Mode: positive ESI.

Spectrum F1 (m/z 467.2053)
125.107(31) <C7H13N2+>
143.118(100) <C7H15N2O+>
145.028(4)
163.039(89) <C9H7O3+>
269.129(13) <C16H17N2O2+ (C6H14O7 lost)>
287.141(7)
305.171(3)
307.080(4) <C15H15O7+ (C7H16N2O2 lost)>
What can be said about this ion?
Ion formula probably C22H31N2O9+. (p = 0.68). Retention 2.2 min.

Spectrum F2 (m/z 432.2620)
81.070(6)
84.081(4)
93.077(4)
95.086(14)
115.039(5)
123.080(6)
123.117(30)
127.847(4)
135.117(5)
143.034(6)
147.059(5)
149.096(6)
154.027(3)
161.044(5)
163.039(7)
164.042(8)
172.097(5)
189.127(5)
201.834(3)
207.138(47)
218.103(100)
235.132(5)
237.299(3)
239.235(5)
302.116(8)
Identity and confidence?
Low-mass fragments fit 172.097 C8H14NO3+, 149.096 C10H13O+, 123.117 C9H15+, 123.080 C8H11O+, 95.086 C7H11+, 81.070 C6H9+. Retention 1.9 min.

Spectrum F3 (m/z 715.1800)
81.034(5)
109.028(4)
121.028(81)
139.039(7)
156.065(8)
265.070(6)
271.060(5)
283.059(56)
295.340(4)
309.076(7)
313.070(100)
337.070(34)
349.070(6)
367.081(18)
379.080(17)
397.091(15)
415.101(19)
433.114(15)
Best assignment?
Low-mass fragments fit 139.039 C7H7O3+, 81.034 C5H5O+. Retention 2.5 min.

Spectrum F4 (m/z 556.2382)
85.029(5) <C4H5O2+>
91.054(5) <C7H7+>
103.054(15) <C8H7+>
105.034(10) <C7H5O+>
105.070(14) <C8H9+>
119.049(31) <C8H7O+>
131.049(95) <C9H7O+>
133.028(8) <C8H5O2+>
133.065(22) <C9H9O+>
137.060(88) <C8H9O2+>
147.044(17) <C9H7O2+>
149.060(9) <C9H9O2+>
151.075(31) <C9H11O2+>
161.060(100) <C10H9O2+>
162.068(9)
163.076(60) <C10H11O2+>
165.055(10) <C9H9O3+>
175.076(39) <C11H11O2+>
179.071(24) <C10H11O3+>
187.076(23) <C12H11O2+>
189.090(4) <C12H13O2+>
193.086(9) <C11H13O3+>
205.085(19) <C12H13O3+>
217.087(5) <C13H13O3+>
235.095(4)
251.105(5)
279.103(4)
291.102(13) <C19H15O3+>
309.112(14)
311.127(15)
323.127(4)
341.138(11)
447.347(4)
What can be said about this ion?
Tentatively COc1cc(C(OC2OC(CO)C(O)C(O)C2O)C(CO)Oc2ccc(C=CCO)cc2OC)ccc1O or a related isomer (C26H34O12, [M+NH4]+). (p = 0.53). Retention 2.0 min.
Chance of each structure for C26H34O12 [M+NH4]+: Citrusin A, COc1cc(C=CCO)ccc1OC(CO)C(O)c1ccc(OC2OC(CO)C(O)C(O)C2O)c(OC)c1 30%; COc1ccc(C(OC2OC(CO)C(O)C(O)C2O)C(CO)Oc2ccc(C=CCO)cc2OC)cc1O 13%; COc1cc(C(OC2OC(CO)C(O)C(O)C2O)C(CO)Oc2ccc(C=CCO)cc2OC)ccc1O 11%; COc1cc(C(O)C(CO)Oc2ccc(C=CCOC3OC(CO)C(O)C(O)C3O)cc2OC)ccc1O 7%; COc1cc(C(O)C(COC2OC(CO)C(O)C(O)C2O)Oc2ccc(C=CCO)cc2OC)ccc1O 7%; none of these 32%

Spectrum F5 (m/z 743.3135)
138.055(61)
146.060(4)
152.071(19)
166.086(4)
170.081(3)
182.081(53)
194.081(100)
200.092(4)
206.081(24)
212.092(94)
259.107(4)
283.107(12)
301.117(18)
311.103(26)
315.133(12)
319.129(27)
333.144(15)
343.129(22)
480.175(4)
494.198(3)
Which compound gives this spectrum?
Low-mass fragments fit 152.071 C8H10NO2+, 138.055 C7H8NO2+. Retention 2.4 min.

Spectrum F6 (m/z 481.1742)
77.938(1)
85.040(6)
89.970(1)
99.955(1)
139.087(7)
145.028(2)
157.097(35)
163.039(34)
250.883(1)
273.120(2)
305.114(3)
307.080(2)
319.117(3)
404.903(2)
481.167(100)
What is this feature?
Low-mass fragments fit 157.097 C7H13N2O2+, 139.087 C7H11N2O+, 85.040 C3H5N2O+. Formula candidates: C27H24F3N2O3+ (80% of fragment height). Retention 2.5 min.

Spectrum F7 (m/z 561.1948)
112.876(3)
203.052(100) <C6H12NaO6+>
338.943(4)
381.132(15) <C20H22NaO6+ (C6H12O6 lost)>
476.146(4)
561.197(40) <C26H34NaO12+ precursor>
Identity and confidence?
Tentatively Tanegoside (Not validated), COc1cc(C2OCC(C(OC3OC(CO)C(O)C(O)C3O)c3ccc(O)c(OC)c3)C2CO)ccc1O or a related isomer (C26H34O12, [M+Na]+). (p = 0.68). Retention 1.9 min.
Chance of each structure for C26H34O12 [M+Na]+: Tanegoside (Not validated), COc1cc(C2OCC(C(OC3OC(CO)C(O)C(O)C3O)c3ccc(O)c(OC)c3)C2CO)ccc1O 68%; COc1ccc(C2OCC(C(OC3OC(CO)C(O)C(O)C3O)c3ccc(OC)c(O)c3)C2CO)cc1O 3%; none of these 29%

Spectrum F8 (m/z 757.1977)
81.034(3)
135.044(5) <C8H7O2+>
145.028(6) <C9H5O2+>
163.039(100) <C9H7O3+>
271.060(5) <C15H11O5+>
283.060(30) <C16H11O5+>
295.061(3)
307.081(6) <C15H15O7+>
309.075(6) <C18H13O5+>
313.070(53) <C17H13O6+>
323.091(4)
337.070(22) <C19H13O6+>
349.070(4) <C20H13O6+>
361.071(3)
367.081(11) <C20H15O7+>
379.081(8) <C21H15O7+>
397.092(9) <C21H17O8+>
415.102(12) <C21H19O9+>
433.113(12) <C21H21O10+>
Which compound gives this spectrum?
Tentatively O=C(C=Cc1ccc(O)c(O)c1)OCC1OC(OC2C(c3c(O)cc4oc(-c5ccc(O)cc5)cc(=O)c4c3O)OC(CO)C(O)C2O)C(O)C(O)C1O or a related isomer (C36H36O18, [M+H]+). Likely class: Flavonoids. (p = 0.53). Retention 2.5 min.
Chance of each structure for C36H36O18 [M+H]+: O=C(C=Cc1ccc(O)c(O)c1)OCC1OC(OC2C(c3c(O)cc4oc(-c5ccc(O)cc5)cc(=O)c4c3O)OC(CO)C(O)C2O)C(O)C(O)C1O 23%; Isovitexin 7-O-(6'''-caffeoyl)-glucopyranoside, O=C(C=Cc1ccc(O)c(O)c1)OCC1OC(Oc2cc3oc(-c4ccc(O)cc4)cc(=O)c3c(O)c2C2OC(CO)C(O)C(O)C2O)C(O)C(O)C1O 8%; none of these 69%

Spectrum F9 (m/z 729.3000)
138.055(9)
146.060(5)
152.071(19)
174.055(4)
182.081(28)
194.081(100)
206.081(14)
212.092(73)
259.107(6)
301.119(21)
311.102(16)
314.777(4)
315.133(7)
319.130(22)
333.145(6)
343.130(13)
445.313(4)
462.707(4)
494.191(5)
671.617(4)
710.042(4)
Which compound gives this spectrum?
Low-mass fragments fit 152.071 C8H10NO2+. Formula candidates: C38H46N2NaO11+ (89% of fragment height). Retention 2.4 min.

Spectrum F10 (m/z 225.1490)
81.070(9) <C6H9+ (C7H12O3 lost)>
83.049(6) <C5H7O+ (C8H14O2 lost)>
91.054(11) <C7H7+ (C6H14O3 lost)>
93.070(11) <C7H9+ (C6H12O3 lost)>
95.085(7) <C7H11+ (C6H10O3 lost)>
105.070(15) <C8H9+ (C5H12O3 lost)>
107.086(19) <C8H11+ (C5H10O3 lost)>
109.065(19) <C7H9O+ (C6H12O2 lost)>
115.075(14) <C6H11O2+ (C7H10O lost)>
119.049(18) <C8H7O+ (C5H14O2 lost)>
119.086(21) <C9H11+ (C4H10O3 lost)>
121.101(17) <C9H13+ (C4H8O3 lost)>
123.081(12) <C8H11O+ (C5H10O2 lost)>
123.117(8) <C9H15+ (C4H6O3 lost)>
133.065(8)
133.101(10) <C10H13+ (C3H8O3 lost)>
137.096(28) <C9H13O+ (C4H8O2 lost)>
147.044(21)
147.080(8) <C10H11O+ (C3H10O2 lost)>
147.117(42) <C11H15+ (C2H6O3 lost)>
149.096(23) <C10H13O+ (C3H8O2 lost)>
151.075(10) <C9H11O2+ (C4H10O lost)>
151.112(19) <C10H15O+ (C3H6O2 lost)>
156.093(6) <C12H12+•>
161.096(9) <C11H13O+ (C2H8O2 lost)>
161.133(16) <C12H17+ (CH2O2 + H2O lost)>
163.112(7) <C11H15O+ (C2H6O2 lost)>
165.128(41) <C11H17O+ (C2H4O2 lost)>
171.117(8) <C13H15+ (3 H2O lost)>
174.104(9) <C12H14O+•>
175.039(40)
189.128(24) <C13H17O+ (2 H2O lost)>
192.042(8)
207.065(48)
207.138(27) <C13H19O2+ (H2O lost)>
225.149(100) <C13H21O3+ precursor>
What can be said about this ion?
Likely formula C13H20O3 ([M+H]+, ion C13H21O3+). (p = 0.93). Retention 2.1 min.

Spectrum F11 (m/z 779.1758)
108.940(3)
163.039(14) <C9H7O3+>
164.801(3)
234.074(7)
305.042(7) <C16H10NaO5+>
334.266(4)
419.076(4) <C23H15O8+>
437.084(44) <C21H18NaO9+>
453.196(3)
455.092(17)
583.262(3)
779.178(100) <C36H36NaO18+ precursor>
Identity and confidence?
Tentatively Isovitexin 7-O-(6'''-caffeoyl)-glucopyranoside, O=C(C=Cc1ccc(O)c(O)c1)OCC1OC(Oc2cc3oc(-c4ccc(O)cc4)cc(=O)c3c(O)c2C2OC(CO)C(O)C(O)C2O)C(O)C(O)C1O or a related isomer (C36H36O18, [M+Na]+). This scan alone may not settle the call. (p = 0.52). Retention 2.5 min.
Chance of each structure for C36H36O18 [M+Na]+: Isovitexin 7-O-(6'''-caffeoyl)-glucopyranoside, O=C(C=Cc1ccc(O)c(O)c1)OCC1OC(Oc2cc3oc(-c4ccc(O)cc4)cc(=O)c3c(O)c2C2OC(CO)C(O)C(O)C2O)C(O)C(O)C1O 12%; O=C(C=Cc1ccc(O)c(O)c1)OCC1OC(OC2C(c3c(O)cc4oc(-c5ccc(O)cc5)cc(=O)c4c3O)OC(CO)C(O)C2O)C(O)C(O)C1O 6%; none of these 82%

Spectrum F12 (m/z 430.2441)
121.065(6) <C8H9O+>
137.096(31) <C9H13O+>
163.039(20) <C9H7O3+>
223.133(100) <C13H19O3+>
Which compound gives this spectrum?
Ion formula probably C21H36NO8+. (p = 0.66). Retention 2.3 min.

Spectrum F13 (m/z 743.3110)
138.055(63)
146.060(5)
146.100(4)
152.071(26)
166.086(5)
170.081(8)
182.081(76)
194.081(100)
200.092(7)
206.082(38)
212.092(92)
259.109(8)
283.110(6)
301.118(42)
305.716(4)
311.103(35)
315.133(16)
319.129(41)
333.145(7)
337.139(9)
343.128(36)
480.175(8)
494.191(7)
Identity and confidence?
Low-mass fragments fit 170.081 C8H12NO3+, 152.071 C8H10NO2+, 138.055 C7H8NO2+. Retention 2.5 min.

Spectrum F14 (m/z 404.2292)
85.029(4)
107.086(10) <C8H11+>
167.107(11) <C10H15O2+>
179.106(9) <C11H15O2+>
189.127(4) <C13H17O+>
197.117(100) <C11H17O3+>
207.138(4)
Best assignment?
Likely formula C19H30O8 ([M+NH4]+, ion C19H34NO8+). This scan alone may not settle the call. (p = 0.72). Retention 2.2 min.

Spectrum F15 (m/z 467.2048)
82.065(3)
88.076(7) <C4H10NO+>
125.107(20) <C7H13N2+>
143.118(100) <C7H15N2O+>
163.039(54) <C9H7O3+>
269.128(5) <C16H17N2O2+ (C6H14O7 lost)>
307.081(3)
What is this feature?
Ion formula probably C22H31N2O9+. (p = 0.68). Retention 2.4 min.

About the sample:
Organism: Cucumis melo (melon)
Instrument: Q Exactive
Material: leaves
Treatment: Pseudomonas chlororaphis 1606 alone
Time: 5 days
Data set: bacterized leaves
Keywords: Leaves changes after bacterization
